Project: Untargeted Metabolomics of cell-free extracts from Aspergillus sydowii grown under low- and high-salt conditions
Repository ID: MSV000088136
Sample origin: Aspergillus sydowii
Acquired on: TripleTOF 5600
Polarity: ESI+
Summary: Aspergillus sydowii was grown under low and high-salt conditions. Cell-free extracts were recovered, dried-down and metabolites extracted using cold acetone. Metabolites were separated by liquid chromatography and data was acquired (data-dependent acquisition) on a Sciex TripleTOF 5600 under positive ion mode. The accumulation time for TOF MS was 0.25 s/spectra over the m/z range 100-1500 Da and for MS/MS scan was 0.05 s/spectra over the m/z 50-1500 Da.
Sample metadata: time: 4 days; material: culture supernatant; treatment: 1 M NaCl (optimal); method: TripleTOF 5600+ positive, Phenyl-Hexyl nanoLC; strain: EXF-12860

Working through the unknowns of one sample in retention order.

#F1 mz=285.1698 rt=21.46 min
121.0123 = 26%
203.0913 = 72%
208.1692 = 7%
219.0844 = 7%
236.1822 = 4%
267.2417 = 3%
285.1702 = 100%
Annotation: Ranked ion formulas (unconfirmed): C15H25O5+ (52% of fragment height). If right, neutral C15H24O5, [M+H]+. Assuming C15H25O5+: peaks explained: 203.0913 C9H15O5+, 121.0123 C3H5O5+.

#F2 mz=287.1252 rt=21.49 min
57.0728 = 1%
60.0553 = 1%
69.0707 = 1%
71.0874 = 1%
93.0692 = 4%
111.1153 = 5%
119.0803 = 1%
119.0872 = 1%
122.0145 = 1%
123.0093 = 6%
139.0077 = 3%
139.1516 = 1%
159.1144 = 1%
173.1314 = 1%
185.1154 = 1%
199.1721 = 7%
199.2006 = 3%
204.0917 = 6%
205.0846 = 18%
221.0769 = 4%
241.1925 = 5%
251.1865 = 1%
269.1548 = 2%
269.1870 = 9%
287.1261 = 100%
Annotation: Tentative composition C15H20NaO4+.
Peak assignments: 69.0707 = C5H9+ | 221.0769 = C10H14NaO4+ (loss of C5H6) | 287.1261 = C15H20NaO4+ (precursor)

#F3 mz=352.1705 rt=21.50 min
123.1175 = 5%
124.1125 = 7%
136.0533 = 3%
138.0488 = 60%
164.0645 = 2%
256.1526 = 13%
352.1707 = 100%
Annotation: By mass alone: 124.1125 C8H14N+, 123.1175 C9H15+.
